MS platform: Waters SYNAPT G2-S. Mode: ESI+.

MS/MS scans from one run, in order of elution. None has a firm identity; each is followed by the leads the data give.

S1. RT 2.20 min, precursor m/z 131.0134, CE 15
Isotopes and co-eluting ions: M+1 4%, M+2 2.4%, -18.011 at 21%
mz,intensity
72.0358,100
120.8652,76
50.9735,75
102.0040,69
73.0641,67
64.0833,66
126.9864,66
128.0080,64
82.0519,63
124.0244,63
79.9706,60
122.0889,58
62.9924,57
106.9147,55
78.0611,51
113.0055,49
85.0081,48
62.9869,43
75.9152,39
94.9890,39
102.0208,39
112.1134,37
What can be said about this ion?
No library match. Formula: undetermined. Mass differences fit CH2O2 to 85.0081.

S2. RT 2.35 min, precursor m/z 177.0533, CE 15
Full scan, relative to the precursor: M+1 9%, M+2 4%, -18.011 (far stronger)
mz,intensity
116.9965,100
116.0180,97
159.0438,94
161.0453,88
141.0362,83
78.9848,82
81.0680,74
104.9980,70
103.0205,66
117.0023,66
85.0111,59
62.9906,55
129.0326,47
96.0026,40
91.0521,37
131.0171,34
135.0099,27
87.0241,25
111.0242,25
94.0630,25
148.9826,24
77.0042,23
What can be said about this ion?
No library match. Formula: undetermined. Mass differences fit H2O to 159.0438, C3H2O3 to 91.0521.

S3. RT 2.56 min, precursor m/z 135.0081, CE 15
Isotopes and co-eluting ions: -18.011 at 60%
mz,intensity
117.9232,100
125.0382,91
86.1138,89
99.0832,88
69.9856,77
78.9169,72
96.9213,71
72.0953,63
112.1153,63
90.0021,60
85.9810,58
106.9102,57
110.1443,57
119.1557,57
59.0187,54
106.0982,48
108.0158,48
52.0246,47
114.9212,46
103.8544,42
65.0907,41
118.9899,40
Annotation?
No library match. Formula: undetermined.
